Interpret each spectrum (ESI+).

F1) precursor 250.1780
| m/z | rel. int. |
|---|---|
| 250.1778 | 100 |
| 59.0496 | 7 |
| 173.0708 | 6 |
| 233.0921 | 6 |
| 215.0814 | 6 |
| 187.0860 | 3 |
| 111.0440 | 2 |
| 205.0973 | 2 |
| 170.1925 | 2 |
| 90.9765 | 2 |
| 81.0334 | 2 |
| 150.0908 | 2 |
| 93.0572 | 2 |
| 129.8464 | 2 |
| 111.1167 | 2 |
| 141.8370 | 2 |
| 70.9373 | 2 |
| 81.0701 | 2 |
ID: Ion formula C13H25NNaO2+; adduct and structure open. This ion alone may not settle the call. It comes off at 4.0 min.

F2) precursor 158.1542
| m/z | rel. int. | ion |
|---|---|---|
| 158.1541 | 100 | precursor |
| 102.0914 | 39 | C5H12NO+ loss of C4H8 |
| 72.0811 | 37 | C4H10N+ loss of C5H10O |
| 113.1073 | 20 |  |
| 98.0965 | 18 | C6H12N+ loss of C3H8O |
| 90.9767 | 15 |  |
| 128.9508 | 11 |  |
| 70.0654 | 10 | C4H8N+ loss of C5H12O |
| 114.0915 | 10 | C6H12NO+ loss of C3H8 |
| 125.0026 | 9 |  |
| 113.9638 | 9 |  |
| 131.9741 | 8 |  |
| 57.0704 | 8 | C4H9+ |
| 106.9920 | 7 |  |
| 55.9349 | 6 |  |
| 112.0756 | 6 |  |
| 141.1386 | 5 |  |
| 116.1070 | 5 | C6H14NO+ loss of C3H6 |
ID: C9H20NO+; most likely C9H19NO as [M+H]+. No structure assigned. Estimated probability 0.87. It comes off at 3.8 min.
Candidates for C9H19NO [M+H]+, with the chance of each: 11% N-(2-methylpropyl)pentanamide, CCCCC(=O)NCC(C)C; 8% 3-methyl-N-(2-methylpropyl)butanamide, CC(C)CNC(=O)CC(C)C; 4% N,N-dibutylformamide, CCCCN(C=O)CCCC; 77% other

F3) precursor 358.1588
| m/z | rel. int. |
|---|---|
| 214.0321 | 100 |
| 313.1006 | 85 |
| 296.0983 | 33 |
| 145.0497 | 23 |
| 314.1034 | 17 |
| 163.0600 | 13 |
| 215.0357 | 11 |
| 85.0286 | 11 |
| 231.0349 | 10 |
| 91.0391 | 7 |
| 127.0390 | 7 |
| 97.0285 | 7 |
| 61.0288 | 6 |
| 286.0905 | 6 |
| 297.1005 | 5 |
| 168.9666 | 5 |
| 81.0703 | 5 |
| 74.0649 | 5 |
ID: Tentative formulas, best first: C19H24N3O2S+ (56% of fragment height). If right, neutral C19H23N3O2S, [M+H]+. Under C19H24N3O2S+: fragments: 313.1006 C17H17N2O2S+, 286.0905 C16H16NO2S+, 214.0321 C12H8NOS+, 97.0285 C5H5O2+, 85.0286 C4H5O2+, 81.0703 C6H9+, 61.0288 C2H5O2+. Precursor loses C2H7N to 313.1006. It comes off at 3.9 min.

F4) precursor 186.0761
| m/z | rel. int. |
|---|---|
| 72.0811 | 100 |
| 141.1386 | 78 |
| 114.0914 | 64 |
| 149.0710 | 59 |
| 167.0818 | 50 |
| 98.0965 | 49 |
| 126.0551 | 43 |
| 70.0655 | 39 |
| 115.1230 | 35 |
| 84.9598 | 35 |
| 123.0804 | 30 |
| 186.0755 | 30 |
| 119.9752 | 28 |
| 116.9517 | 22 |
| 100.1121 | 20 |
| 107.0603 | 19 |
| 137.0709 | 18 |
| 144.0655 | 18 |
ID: Tentative composition C8H12NO4+. It comes off at 3.9 min.

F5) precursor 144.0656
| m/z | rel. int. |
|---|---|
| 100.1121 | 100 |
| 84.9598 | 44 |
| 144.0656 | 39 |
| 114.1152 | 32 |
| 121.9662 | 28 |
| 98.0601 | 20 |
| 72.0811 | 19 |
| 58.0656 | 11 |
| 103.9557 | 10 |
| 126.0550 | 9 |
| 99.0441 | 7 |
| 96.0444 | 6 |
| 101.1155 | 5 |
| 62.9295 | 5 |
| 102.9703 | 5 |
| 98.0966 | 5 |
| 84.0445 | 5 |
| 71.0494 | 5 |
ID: Ion formula C6H10NO3+; adduct and structure open. This ion alone may not settle the call. Much of the strong signal is not assigned to this ion. It comes off at 3.9 min.

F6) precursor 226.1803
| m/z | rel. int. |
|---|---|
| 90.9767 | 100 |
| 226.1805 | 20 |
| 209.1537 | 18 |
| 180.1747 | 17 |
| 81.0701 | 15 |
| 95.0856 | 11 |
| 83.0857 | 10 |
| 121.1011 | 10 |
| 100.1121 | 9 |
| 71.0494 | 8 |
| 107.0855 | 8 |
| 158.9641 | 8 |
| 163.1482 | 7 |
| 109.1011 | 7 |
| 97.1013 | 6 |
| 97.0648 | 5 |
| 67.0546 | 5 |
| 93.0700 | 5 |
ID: Tentative composition C13H24NO2+. Much of the strong signal is not assigned to this ion. It comes off at 3.7 min.

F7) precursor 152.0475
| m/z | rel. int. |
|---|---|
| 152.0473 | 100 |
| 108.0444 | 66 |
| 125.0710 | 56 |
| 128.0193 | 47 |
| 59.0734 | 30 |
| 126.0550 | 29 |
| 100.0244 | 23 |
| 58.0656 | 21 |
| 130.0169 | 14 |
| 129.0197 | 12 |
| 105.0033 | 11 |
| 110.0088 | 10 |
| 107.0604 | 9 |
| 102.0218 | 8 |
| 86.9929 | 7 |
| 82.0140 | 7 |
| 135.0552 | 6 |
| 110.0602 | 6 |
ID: Low-mass fragments fit 108.0444 C6H6NO+, 58.0656 C3H8N+. It comes off at 3.8 min.

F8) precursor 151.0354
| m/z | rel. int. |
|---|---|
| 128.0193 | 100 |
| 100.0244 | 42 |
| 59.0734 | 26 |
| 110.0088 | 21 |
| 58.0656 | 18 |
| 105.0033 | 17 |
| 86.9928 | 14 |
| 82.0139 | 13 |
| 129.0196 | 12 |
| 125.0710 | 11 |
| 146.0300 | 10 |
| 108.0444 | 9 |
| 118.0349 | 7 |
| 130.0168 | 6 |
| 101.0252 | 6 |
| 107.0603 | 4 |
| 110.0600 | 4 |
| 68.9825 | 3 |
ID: Likely magnesium adduct ion: MgC5H7N2O2+. A better scan would help confirm this. Estimated probability 0.77. It comes off at 4.0 min.

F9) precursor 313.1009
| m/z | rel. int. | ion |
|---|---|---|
| 214.0321 | 100 | C12H8NOS+ loss of C5H9NO |
| 313.1010 | 23 | precursor |
| 296.0982 | 21 | C17H16N2OS+• |
| 215.0347 | 11 |  |
| 297.1002 | 5 |  |
| 231.0352 | 5 |  |
| 286.0901 | 4 | C16H16NO2S+ loss of HCN |
| 74.0967 | 3 |  |
| 232.0427 | 3 |  |
| 287.0928 | 3 |  |
ID: Tentative composition C17H17N2O2S+. Estimated probability 0.67. It comes off at 3.9 min.

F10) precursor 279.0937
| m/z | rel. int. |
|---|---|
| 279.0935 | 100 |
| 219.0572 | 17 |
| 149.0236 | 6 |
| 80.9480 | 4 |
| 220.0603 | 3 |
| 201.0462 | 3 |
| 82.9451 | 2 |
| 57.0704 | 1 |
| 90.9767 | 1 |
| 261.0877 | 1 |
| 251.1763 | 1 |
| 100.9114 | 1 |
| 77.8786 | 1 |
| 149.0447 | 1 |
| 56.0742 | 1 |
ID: Tentative composition C18H16OP+. It comes off at 4.0 min.

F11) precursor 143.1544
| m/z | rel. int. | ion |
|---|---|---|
| 100.1121 | 100 | C6H14N+ loss of C2H5N |
| 114.1152 | 66 |  |
| 84.9598 | 55 |  |
| 98.0601 | 24 |  |
| 72.0811 | 23 | C4H10N+ loss of C4H9N |
| 121.9662 | 16 |  |
| 79.0181 | 12 |  |
| 126.0550 | 11 |  |
| 143.1543 | 10 | precursor |
| 125.0234 | 9 |  |
| 96.0444 | 8 |  |
| 102.9703 | 7 |  |
| 85.0761 | 7 | C4H9N2+ loss of C4H10 |
| 99.0440 | 7 |  |
| 116.9718 | 6 |  |
| 101.1155 | 6 |  |
| 103.9556 | 5 |  |
| 70.0654 | 5 | C4H8N+ loss of C4H11N |
ID: C8H19N2+; most likely C8H18N2 as [M+H]+. No structure assigned. Estimated probability 0.81. It comes off at 3.8 min.

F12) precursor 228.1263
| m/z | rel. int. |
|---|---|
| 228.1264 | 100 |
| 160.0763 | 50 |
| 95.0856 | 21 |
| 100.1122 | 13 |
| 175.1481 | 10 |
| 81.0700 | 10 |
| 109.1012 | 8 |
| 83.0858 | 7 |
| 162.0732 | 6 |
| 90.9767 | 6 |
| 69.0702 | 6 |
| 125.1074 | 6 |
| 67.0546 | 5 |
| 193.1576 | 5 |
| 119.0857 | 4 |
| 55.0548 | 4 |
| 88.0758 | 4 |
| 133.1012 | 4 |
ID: Tentative formulas, best first: C11H19ClN3+ (68% of fragment height). Low-mass fragments fit 133.1012 C10H13+, 125.1074 C7H13N2+, 119.0857 C9H11+, 109.1012 C8H13+, 100.1122 C6H14N+, 95.0856 C7H11+, 83.0858 C6H11+, 81.0700 C6H9+, 69.0702 C5H9+, 67.0546 C5H7+. It comes off at 3.8 min.

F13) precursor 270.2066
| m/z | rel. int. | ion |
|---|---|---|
| 225.1487 | 100 | C13H21O3+ loss of C2H7N |
| 226.1521 | 12 |  |
| 195.1382 | 12 | C12H19O2+ loss of C3H9NO |
| 255.1591 | 9 |  |
| 57.0704 | 3 |  |
| 95.0853 | 2 |  |
| 149.1328 | 2 |  |
| 121.1018 | 2 |  |
ID: Tentative composition C15H28NO3+. Estimated probability 0.83. It comes off at 4.0 min.

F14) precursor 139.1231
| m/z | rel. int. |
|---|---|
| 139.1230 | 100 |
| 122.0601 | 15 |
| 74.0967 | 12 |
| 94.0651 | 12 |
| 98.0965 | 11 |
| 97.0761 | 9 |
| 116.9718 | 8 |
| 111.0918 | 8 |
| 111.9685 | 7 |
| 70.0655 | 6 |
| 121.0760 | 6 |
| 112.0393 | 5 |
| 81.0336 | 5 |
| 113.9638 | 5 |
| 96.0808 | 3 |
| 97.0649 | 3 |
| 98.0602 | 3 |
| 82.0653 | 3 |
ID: Tentative composition C8H15N2+. It comes off at 4.0 min.

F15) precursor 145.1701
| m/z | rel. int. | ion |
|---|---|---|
| 100.1121 | 100 | C6H14N+ loss of C2H7N |
| 121.9661 | 40 |  |
| 58.0656 | 13 | C3H8N+ loss of C5H13N |
| 99.0441 | 12 |  |
| 72.0810 | 11 | C4H10N+ loss of C4H11N |
| 103.9556 | 11 |  |
| 101.1155 | 10 |  |
| 123.9643 | 10 |  |
| 100.0757 | 9 |  |
| 62.9295 | 7 |  |
| 84.9597 | 7 |  |
| 145.1700 | 6 | precursor |
| 81.0336 | 5 |  |
| 55.0547 | 5 | C4H7+ loss of C4H14N2 |
| 105.9538 | 4 |  |
| 128.0706 | 4 |  |
| 85.0285 | 4 |  |
| 127.0390 | 4 |  |
ID: C8H21N2+; most likely C8H20N2 as [M+H]+. No structure assigned. Class: Organonitrogen compounds. Estimated probability 0.90. It comes off at 3.9 min.
Candidates for C8H20N2 [M+H]+, with the chance of each: 32% N,N'-diethylbutane-1,4-diamine, CCNCCCCNCC; 68% other

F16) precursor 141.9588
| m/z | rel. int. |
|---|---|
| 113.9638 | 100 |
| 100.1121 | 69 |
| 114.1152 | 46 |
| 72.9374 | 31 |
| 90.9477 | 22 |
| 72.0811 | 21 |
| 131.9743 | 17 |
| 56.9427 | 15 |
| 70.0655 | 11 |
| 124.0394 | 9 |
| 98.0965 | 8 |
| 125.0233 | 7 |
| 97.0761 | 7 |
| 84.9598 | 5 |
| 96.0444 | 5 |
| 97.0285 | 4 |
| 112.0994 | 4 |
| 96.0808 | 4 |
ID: Likely inorganic or metal-containing ion. Estimated probability 0.80. It comes off at 4.0 min.

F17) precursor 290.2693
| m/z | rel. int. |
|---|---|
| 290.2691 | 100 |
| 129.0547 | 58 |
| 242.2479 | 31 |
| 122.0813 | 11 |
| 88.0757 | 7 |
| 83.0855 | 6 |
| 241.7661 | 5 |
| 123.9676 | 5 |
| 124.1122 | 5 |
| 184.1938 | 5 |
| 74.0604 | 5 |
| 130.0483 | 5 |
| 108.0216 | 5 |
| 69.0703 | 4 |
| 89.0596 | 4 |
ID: Tentative composition C16H36NO3+. It comes off at 4.1 min.

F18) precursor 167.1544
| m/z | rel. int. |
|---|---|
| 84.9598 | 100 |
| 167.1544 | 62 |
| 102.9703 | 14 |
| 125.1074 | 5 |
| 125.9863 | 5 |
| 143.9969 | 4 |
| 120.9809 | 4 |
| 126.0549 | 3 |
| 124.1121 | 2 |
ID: Tentative composition C10H19N2+. This ion alone may not settle the call. Much of the strong signal is not assigned to this ion. It comes off at 4.2 min.

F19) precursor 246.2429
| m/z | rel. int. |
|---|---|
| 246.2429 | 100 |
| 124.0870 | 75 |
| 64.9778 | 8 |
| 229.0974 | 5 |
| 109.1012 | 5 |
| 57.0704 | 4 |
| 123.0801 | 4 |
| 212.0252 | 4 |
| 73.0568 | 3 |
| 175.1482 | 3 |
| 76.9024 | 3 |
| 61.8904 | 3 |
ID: Ion formula C14H32NO2+; adduct and structure open. A better scan would help confirm this. It comes off at 3.7 min.

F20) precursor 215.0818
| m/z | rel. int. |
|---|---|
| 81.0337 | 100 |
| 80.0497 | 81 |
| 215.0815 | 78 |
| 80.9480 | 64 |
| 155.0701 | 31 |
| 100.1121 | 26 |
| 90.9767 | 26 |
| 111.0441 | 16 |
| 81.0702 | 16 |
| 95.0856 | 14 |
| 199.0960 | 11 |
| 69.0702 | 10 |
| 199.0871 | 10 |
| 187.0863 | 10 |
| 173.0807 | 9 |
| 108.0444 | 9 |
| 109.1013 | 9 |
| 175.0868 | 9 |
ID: Ion formula C12H11N2O2+; adduct and structure open. A better scan would help confirm this. It comes off at 3.7 min.

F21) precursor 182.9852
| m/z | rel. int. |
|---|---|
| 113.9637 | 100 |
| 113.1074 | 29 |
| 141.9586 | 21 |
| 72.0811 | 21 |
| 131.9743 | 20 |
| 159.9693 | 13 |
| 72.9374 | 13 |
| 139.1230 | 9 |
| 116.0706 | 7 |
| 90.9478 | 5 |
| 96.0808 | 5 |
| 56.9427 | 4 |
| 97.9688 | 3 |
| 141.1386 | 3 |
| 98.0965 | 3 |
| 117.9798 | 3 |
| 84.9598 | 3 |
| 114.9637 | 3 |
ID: Likely inorganic or metal-containing ion. Estimated probability 0.80. It comes off at 4.0 min.

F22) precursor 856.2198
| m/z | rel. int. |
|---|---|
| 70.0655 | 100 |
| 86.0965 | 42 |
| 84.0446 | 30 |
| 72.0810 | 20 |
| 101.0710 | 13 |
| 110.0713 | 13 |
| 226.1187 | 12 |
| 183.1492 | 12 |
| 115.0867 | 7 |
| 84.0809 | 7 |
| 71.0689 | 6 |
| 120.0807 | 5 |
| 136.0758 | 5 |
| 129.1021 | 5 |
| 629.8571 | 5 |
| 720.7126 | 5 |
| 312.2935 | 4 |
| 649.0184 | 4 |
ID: Low-mass fragments fit 136.0758 C8H10NO+, 129.1021 C6H13N2O+, 120.0807 C8H10N+, 115.0867 C5H11N2O+, 110.0713 C5H8N3+, 101.0710 C4H9N2O+, 86.0965 C5H12N+, 84.0809 C5H10N+, 84.0446 C4H6NO+, 72.0810 C4H10N+, 70.0655 C4H8N+. It comes off at 4.0 min.

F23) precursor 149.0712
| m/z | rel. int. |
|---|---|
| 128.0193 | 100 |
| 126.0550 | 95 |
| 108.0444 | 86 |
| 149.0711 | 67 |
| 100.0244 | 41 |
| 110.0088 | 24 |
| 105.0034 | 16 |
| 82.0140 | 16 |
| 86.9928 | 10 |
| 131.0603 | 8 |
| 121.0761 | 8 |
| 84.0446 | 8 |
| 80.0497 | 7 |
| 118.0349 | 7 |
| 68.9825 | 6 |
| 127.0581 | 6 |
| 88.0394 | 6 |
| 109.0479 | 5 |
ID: Ion formula C8H9N2O+; adduct and structure open. A better scan would help confirm this. Much of the strong signal is not assigned to this ion. It comes off at 4.0 min.

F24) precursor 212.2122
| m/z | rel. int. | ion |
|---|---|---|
| 141.1385 | 100 | C8H17N2+ loss of C4H9N |
| 212.2120 | 84 | precursor |
| 167.1544 | 78 | C10H19N2+ loss of C2H7N |
| 96.0808 | 71 | C6H10N+ |
| 100.1121 | 63 | C6H14N+ |
| 88.0757 | 47 |  |
| 72.0811 | 46 | C4H10N+ |
| 126.1278 | 46 | C8H16N+ loss of C4H10N2 |
| 170.1904 | 45 | C11H24N+ loss of CH2N2 |
| 111.0441 | 38 |  |
| 98.0964 | 33 | C6H12N+ |
| 185.0709 | 31 |  |
| 70.0654 | 26 | C4H8N+ |
| 95.0856 | 25 | C7H11+ |
| 194.0811 | 24 |  |
| 69.0702 | 24 | C5H9+ |
| 73.0400 | 24 |  |
| 195.1129 | 23 |  |
ID: C12H26N3+; most likely C12H25N3 as [M+H]+. No structure assigned. A better scan would help confirm this. Estimated probability 0.82. It comes off at 3.8 min.

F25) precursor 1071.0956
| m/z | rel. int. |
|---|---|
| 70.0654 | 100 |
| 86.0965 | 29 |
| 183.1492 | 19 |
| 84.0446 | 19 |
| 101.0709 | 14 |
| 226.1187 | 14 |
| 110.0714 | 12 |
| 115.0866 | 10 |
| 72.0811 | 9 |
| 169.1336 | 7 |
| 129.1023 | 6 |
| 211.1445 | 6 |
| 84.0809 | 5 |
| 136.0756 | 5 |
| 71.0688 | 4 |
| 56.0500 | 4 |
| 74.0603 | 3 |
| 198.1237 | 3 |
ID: Low-mass fragments fit 169.1336 C9H17N2O+, 129.1023 C6H13N2O+, 115.0866 C5H11N2O+, 110.0714 C5H8N3+, 101.0709 C4H9N2O+, 86.0965 C5H12N+, 84.0809 C5H10N+, 84.0446 C4H6NO+, 72.0811 C4H10N+, 70.0654 C4H8N+. It comes off at 4.1 min.

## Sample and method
Species: Homo sapiens
Instrument: Q Exactive
Material: human milk
Tags: Human milk, Breastmilk
